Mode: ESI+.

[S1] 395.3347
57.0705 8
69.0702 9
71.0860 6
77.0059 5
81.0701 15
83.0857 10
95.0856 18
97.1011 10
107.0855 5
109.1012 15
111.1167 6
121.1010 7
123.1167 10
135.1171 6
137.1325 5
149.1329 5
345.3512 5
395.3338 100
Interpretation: Low-mass fragments fit 149.1329 C11H17+, 137.1325 C10H17+, 135.1171 C10H15+, 123.1167 C9H15+, 121.1010 C9H13+, 111.1167 C8H15+, 109.1012 C8H13+, 107.0855 C8H11+, 97.1011 C7H13+, 95.0856 C7H11+, 83.0857 C6H11+, 81.0701 C6H9+, 71.0860 C5H11+, 69.0702 C5H9+, 57.0705 C4H9+. No formula scored well. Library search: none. RT 555 s.

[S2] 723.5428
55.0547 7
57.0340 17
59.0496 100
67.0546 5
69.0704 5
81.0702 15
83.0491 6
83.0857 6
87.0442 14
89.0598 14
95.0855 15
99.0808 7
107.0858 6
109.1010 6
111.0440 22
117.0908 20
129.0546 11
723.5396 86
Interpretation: Low-mass fragments fit 129.0546 C6H9O3+, 117.0908 C6H13O2+, 111.0440 C6H7O2+, 109.1010 C8H13+, 107.0858 C8H11+, 99.0808 C6H11O+, 95.0855 C7H11+, 89.0598 C4H9O2+, 87.0442 C4H7O2+, 83.0857 C6H11+, 83.0491 C5H7O+, 81.0702 C6H9+, 69.0704 C5H9+, 67.0546 C5H7+, 59.0496 C3H7O+, 57.0340 C3H5O+, 55.0547 C4H7+. Ranked ion formulas (unconfirmed): C41H76N2O6P+ (100% of fragment height). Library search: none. RT 560 s.

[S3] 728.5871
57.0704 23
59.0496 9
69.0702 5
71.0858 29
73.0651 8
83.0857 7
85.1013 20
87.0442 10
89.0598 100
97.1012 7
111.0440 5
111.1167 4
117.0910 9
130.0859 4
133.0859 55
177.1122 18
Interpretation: Tentatively CCCCCCCCCCCCCCCCCCOCCOCCOCCOCCOCCOCCOCCOCCOCCOCCO or a related isomer (C38H78O11, [M+NH4]+). Likely class: Organooxygen compounds. (p = 0.69). RT 548 s.
Structure candidates for C38H78O11 [M+NH4]+, most likely first: CCCCCCCCCCCCCCCCCCOCCOCCOCCOCCOCCOCCOCCOCCOCCOCCO, p=69%; none of these, p=31%
Assigned peaks: 57.0704 = C4H9+; 59.0496 = C3H7O+; 69.0702 = C5H9+; 71.0858 = C5H11+; 73.0651 = C4H9O+; 83.0857 = C6H11+; 85.1013 = C6H13+; 87.0442 = C4H7O2+; 97.1012 = C7H13+; 111.0440 = C6H7O2+; 111.1167 = C8H15+; 117.0910 = C6H13O2+

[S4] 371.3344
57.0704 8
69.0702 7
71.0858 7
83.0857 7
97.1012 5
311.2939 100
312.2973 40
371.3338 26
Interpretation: Low-mass fragments fit 97.1012 C7H13+, 83.0857 C6H11+, 71.0858 C5H11+, 69.0702 C5H9+, 57.0704 C4H9+. No formula scored well. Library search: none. RT 560 s.

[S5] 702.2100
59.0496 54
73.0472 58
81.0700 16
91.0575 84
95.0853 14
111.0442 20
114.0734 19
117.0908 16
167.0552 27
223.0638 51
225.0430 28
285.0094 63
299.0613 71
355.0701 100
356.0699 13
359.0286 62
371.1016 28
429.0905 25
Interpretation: Likely siloxane background ion. (p = 0.95). RT 559 s.

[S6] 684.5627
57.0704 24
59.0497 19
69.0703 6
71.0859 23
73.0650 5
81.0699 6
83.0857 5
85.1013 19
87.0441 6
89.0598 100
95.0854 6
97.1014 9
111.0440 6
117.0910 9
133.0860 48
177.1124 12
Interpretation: Tentatively CCCCCCCCCCCCCCCCCCOCCOCCOCCOCCOCCOCCOCCOCCOCCO or a related isomer (C36H74O10, [M+NH4]+). Likely class: Organooxygen compounds. (p = 0.54). RT 550 s.
Structure candidates for C36H74O10 [M+NH4]+, most likely first: CCCCCCCCCCCCCCCCCCOCCOCCOCCOCCOCCOCCOCCOCCOCCO, p=54%; none of these, p=46%
Assigned peaks: 57.0704 = C4H9+; 59.0497 = C3H7O+; 69.0703 = C5H9+; 71.0859 = C5H11+; 73.0650 = C4H9O+; 81.0699 = C6H9+; 83.0857 = C6H11+; 85.1013 = C6H13+; 87.0441 = C4H7O2+; 95.0854 = C7H11+; 97.1014 = C7H13+; 111.0440 = C6H7O2+; 117.0910 = C6H13O2+

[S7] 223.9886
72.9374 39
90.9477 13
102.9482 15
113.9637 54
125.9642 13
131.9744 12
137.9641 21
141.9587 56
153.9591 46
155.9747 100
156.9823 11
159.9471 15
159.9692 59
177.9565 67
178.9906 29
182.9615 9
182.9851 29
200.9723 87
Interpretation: Likely inorganic or metal-containing ion. (p = 0.80). RT 558 s.

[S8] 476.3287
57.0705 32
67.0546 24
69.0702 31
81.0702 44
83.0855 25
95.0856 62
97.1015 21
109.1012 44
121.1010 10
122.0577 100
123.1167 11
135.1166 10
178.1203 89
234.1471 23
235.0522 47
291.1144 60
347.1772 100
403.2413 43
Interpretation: [M+NH4]+ of C28H43O3P; best candidate, uncertain: bis(2,4-ditert-butylphenyl) hydrogen phosphite, CC(C)(C)c1ccc(OP(O)Oc2ccc(C(C)(C)C)cc2C(C)(C)C)c(C(C)(C)C)c1. Likely class: Benzene and substituted derivatives. This scan alone may not settle the call. (p = 0.53). RT 552 s.
Structure candidates for C28H43O3P [M+NH4]+, most likely first: bis(2,4-ditert-butylphenyl) hydrogen phosphite, CC(C)(C)c1ccc(OP(O)Oc2ccc(C(C)(C)C)cc2C(C)(C)C)c(C(C)(C)C)c1, p=53%; none of these, p=47%
Assigned peaks: 57.0705 = C4H9+; 67.0546 = C5H7+; 69.0702 = C5H9+; 81.0702 = C6H9+; 83.0855 = C6H11+; 95.0856 = C7H11+; 97.1015 = C7H13+; 109.1012 = C8H13+; 121.1010 = C9H13+; 123.1167 = C9H15+; 135.1166 = C10H15+; 235.0522 = C12H12O3P+; 291.1144 = C16H20O3P+ (C12H27N lost); 347.1772 = C20H28O3P+ (C8H19N lost)

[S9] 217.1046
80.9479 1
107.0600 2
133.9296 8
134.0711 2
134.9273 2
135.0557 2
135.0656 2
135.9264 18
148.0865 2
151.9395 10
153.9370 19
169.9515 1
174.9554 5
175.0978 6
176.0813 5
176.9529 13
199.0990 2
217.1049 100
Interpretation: Likely inorganic or metal-containing ion. This scan alone may not settle the call. (p = 0.78). RT 560 s.

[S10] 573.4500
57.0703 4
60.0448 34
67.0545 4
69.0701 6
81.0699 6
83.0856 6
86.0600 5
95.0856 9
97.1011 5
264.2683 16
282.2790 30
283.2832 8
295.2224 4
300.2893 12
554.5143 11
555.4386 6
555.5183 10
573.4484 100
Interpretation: Tentative composition C34H62NaO5+. This scan alone may not settle the call. Some main peaks are unassigned, so the spectrum may be mixed. RT 555 s.

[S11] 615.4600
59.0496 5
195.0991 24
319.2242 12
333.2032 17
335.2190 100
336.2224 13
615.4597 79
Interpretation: Tentative composition C36H64NaO6+. This scan alone may not settle the call. (p = 0.78). RT 544 s.
Assigned peaks: 59.0496 = C3H7O+; 195.0991 = C9H16NaO3+; 319.2242 = C18H32NaO3+; 333.2032 = C18H30NaO4+; 335.2190 = C18H32NaO4+; 615.4597 = precursor

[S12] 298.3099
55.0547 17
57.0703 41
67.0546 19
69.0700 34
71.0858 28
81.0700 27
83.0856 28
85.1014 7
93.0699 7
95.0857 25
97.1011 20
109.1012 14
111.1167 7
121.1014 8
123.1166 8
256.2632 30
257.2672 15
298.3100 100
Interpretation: Ion C19H40NO+, likely [M+H]+ of C19H39NO; structure open. (p = 0.80). RT 549 s.
Assigned peaks: 55.0547 = C4H7+; 57.0703 = C4H9+; 67.0546 = C5H7+; 69.0700 = C5H9+; 71.0858 = C5H11+; 81.0700 = C6H9+; 83.0856 = C6H11+; 85.1014 = C6H13+; 93.0699 = C7H9+; 95.0857 = C7H11+; 97.1011 = C7H13+; 109.1012 = C8H13+ (C11H27NO lost); 111.1167 = C8H15+ (C11H25NO lost); 121.1014 = C9H13+ (C10H27NO lost); 123.1166 = C9H15+ (C10H25NO lost); 256.2632 = C16H34NO+ (C3H6 lost); 298.3100 = precursor

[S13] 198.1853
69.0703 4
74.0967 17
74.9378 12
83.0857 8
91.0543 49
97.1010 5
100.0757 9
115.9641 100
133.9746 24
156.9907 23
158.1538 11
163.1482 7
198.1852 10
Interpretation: Composition C12H24NO+; not identified further. Some main peaks are unassigned, so the spectrum may be mixed. RT 545 s.

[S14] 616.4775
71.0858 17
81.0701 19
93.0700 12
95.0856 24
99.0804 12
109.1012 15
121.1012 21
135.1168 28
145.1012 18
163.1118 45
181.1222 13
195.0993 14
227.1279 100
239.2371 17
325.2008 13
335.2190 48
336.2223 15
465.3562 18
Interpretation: Tentative composition C34H66NO8+. RT 550 s.
Assigned peaks: 71.0858 = C5H11+; 81.0701 = C6H9+; 93.0700 = C7H9+; 95.0856 = C7H11+; 99.0804 = C6H11O+; 109.1012 = C8H13+; 121.1012 = C9H13+; 135.1168 = C10H15+; 145.1012 = C11H13+; 163.1118 = C11H15O+; 181.1222 = C11H17O2+; 227.1279 = C12H19O4+; 239.2371 = C16H31O+; 325.2008 = C18H29O5+

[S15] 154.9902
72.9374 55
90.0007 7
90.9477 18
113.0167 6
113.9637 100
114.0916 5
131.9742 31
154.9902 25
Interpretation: Likely inorganic or metal-containing ion. (p = 0.80). RT 549 s.

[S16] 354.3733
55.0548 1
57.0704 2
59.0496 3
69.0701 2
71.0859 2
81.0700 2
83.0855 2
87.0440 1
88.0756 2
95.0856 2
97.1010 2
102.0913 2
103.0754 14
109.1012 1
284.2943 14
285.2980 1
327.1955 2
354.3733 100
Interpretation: Tentatively N-(3-methylbutyl)octadecanamide, CCCCCCCCCCCCCCCCCC(=O)NCCC(C)C or a related isomer (C23H47NO, [M+H]+). (p = 0.51). RT 561 s.
Structure candidates for C23H47NO [M+H]+, most likely first: N-(3-methylbutyl)octadecanamide, CCCCCCCCCCCCCCCCCC(=O)NCCC(C)C, p=11%; CCCCCCCCCCCCCCCCCC(=O)NCC(C)CC (in silico), p=4%; none of these, p=85%
Assigned peaks: 55.0548 = C4H7+; 57.0704 = C4H9+; 59.0496 = C3H7O+; 69.0701 = C5H9+; 71.0859 = C5H11+; 81.0700 = C6H9+; 83.0855 = C6H11+; 88.0756 = C4H10NO+; 95.0856 = C7H11+; 97.1010 = C7H13+; 102.0913 = C5H12NO+; 109.1012 = C8H13+; 284.2943 = C18H38NO+ (C5H10 lost); 354.3733 = precursor

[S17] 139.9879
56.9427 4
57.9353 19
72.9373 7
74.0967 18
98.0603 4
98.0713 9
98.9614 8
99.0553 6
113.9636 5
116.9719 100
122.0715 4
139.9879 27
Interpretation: Probably not a sample metabolite as such: nickel adduct ion, NiC4H6N2+. (p = 0.60). RT 545 s.

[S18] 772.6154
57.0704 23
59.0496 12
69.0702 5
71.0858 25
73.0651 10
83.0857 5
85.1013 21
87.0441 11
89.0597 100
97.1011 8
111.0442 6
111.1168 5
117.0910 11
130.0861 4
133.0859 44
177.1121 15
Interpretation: Tentatively CCCCCCCCCCCCCCCCCCOCCOCCOCCOCCOCCOCCOCCOCCOCCOCCOCCO or a related isomer (C40H82O12, [M+NH4]+). Likely class: Organooxygen compounds. (p = 0.58). RT 547 s.
Structure candidates for C40H82O12 [M+NH4]+, most likely first: CCCCCCCCCCCCCCCCCCOCCOCCOCCOCCOCCOCCOCCOCCOCCOCCOCCO, p=58%; none of these, p=42%
Assigned peaks: 57.0704 = C4H9+; 59.0496 = C3H7O+; 69.0702 = C5H9+; 71.0858 = C5H11+; 73.0651 = C4H9O+; 83.0857 = C6H11+; 85.1013 = C6H13+; 87.0441 = C4H7O2+; 89.0597 = C4H9O2+; 97.1011 = C7H13+; 111.0442 = C6H7O2+; 111.1168 = C8H15+; 117.0910 = C6H13O2+; 133.0859 = C6H13O3+; 177.1121 = C8H17O4+

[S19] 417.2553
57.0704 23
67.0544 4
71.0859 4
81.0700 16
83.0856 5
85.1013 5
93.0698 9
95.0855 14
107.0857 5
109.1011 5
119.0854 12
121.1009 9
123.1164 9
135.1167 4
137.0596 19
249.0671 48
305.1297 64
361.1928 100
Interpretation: Ion C25H38O3P+, likely [M+H]+ of C25H37O3P; structure open. Likely class: Benzene and substituted derivatives. (p = 0.86). RT 547 s.
Structure candidates for C25H37O3P [M+H]+, most likely first: CC(C)(C)c1ccc(OP(C)(=O)Oc2ccc(C(C)(C)C)cc2C(C)(C)C)cc1 (in silico), p=8%; Cc1ccc(OP(O)Oc2ccc(C(C)(C)C)cc2C(C)(C)C)c(C(C)(C)C)c1, p=5%; Cc1cc(C(C)(C)C)ccc1OP(O)Oc1ccc(C(C)(C)C)cc1C(C)(C)C, p=4%; none of these, p=83%
Assigned peaks: 57.0704 = C4H9+; 67.0544 = C5H7+; 71.0859 = C5H11+; 81.0700 = C6H9+; 83.0856 = C6H11+; 85.1013 = C6H13+; 93.0698 = C7H9+; 95.0855 = C7H11+; 107.0857 = C8H11+; 109.1011 = C8H13+; 119.0854 = C9H11+; 121.1009 = C9H13+; 123.1164 = C9H15+; 135.1167 = C10H15+; 249.0671 = C13H14O3P+ (C12H24 lost); 305.1297 = C17H22O3P+ (C8H16 lost); 361.1928 = C21H30O3P+ (C4H8 lost)

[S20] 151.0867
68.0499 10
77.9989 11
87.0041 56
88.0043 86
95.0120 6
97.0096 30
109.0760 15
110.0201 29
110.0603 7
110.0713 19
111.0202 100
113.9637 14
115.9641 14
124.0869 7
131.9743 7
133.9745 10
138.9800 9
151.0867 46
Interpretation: Tentative composition C8H11N2O+. Some main peaks are unassigned, so the spectrum may be mixed. RT 560 s.

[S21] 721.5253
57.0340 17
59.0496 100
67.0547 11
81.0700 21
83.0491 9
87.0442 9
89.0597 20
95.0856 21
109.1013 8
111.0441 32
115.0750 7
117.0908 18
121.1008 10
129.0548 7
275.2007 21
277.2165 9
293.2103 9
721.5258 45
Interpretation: Ranked ion formulas (unconfirmed): C42H73O9+ (100% of fragment height). The first would be C42H72O9 as [M+H]+. If C42H73O9+: peaks explained: 293.2103 C18H29O3+, 277.2165 C18H29O2+, 275.2007 C18H27O2+, 129.0548 C6H9O3+, 121.1008 C9H13+, 117.0908 C6H13O2+, 115.0750 C6H11O2+, 111.0441 C6H7O2+, 109.1013 C8H13+, 95.0856 C7H11+, 87.0442 C4H7O2+, 83.0491 C5H7O+, 81.0700 C6H9+, 67.0547 C5H7+, 59.0496 C3H7O+, 57.0340 C3H5O+. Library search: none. RT 549 s.

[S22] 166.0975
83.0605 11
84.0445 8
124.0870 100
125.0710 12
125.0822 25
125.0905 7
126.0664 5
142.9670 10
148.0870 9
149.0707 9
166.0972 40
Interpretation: Ion C8H12N3O+, likely [M+H]+ of C8H11N3O; structure open. (p = 0.88). RT 555 s.
Structure candidates for C8H11N3O [M+H]+, most likely first: N-(2,5-dimethylpyrimidin-4-yl)acetamide, CC(=O)Nc1nc(C)ncc1C (in silico), p=9%; CC(=O)Nc1cnc(C)nc1C (in silico), p=4%; CC(=O)Nc1nc(C)cnc1C (in silico), p=4%; none of these, p=83%
Assigned peaks: 83.0605 = C4H7N2+ (C4H5NO lost); 84.0445 = C4H6NO+ (C4H6N2 lost); 124.0870 = C6H10N3+ (C2H2O lost); 125.0710 = C6H9N2O+ (C2H3N lost); 126.0664 = C5H8N3O+ (C3H4 lost); 148.0870 = C8H10N3+ (H2O lost); 149.0707 = C8H9N2O+ (NH3 lost); 166.0972 = precursor

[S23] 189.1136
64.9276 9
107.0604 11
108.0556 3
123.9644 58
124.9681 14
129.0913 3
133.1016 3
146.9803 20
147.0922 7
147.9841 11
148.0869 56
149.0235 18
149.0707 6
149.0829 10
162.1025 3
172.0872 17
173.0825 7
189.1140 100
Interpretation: Composition C10H13N4+; not identified further. This scan alone may not settle the call. RT 547 s.

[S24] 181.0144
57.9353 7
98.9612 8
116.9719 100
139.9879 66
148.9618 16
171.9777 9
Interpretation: Likely inorganic or metal-containing ion. (p = 0.80). RT 548 s.

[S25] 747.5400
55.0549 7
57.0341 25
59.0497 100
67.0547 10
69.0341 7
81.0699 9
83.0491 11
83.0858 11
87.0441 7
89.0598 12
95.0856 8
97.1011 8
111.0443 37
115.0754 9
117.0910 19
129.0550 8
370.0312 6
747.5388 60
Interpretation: Ranked ion formulas (unconfirmed): C44H75O9+ (96% of fragment height). The first would be C44H74O9 as [M+H]+. If C44H75O9+: peaks explained: 129.0550 C6H9O3+, 117.0910 C6H13O2+, 115.0754 C6H11O2+, 111.0443 C6H7O2+, 97.1011 C7H13+, 95.0856 C7H11+, 87.0441 C4H7O2+, 83.0858 C6H11+, 83.0491 C5H7O+, 81.0699 C6H9+, 69.0341 C4H5O+, 67.0547 C5H7+, 59.0497 C3H7O+, 57.0341 C3H5O+, 55.0549 C4H7+. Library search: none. RT 551 s.

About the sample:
Organism: Mus musculus
Instrument: Q Exactive
Material: serum
Strain: C57BL/6N
Extract: methanol-water (4:1)
Method: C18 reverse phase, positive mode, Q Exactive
Treatment: sleep deprivation
Study: ONR Primary - plasma
Tags: sleep, GNPS, plasma, metabolomics
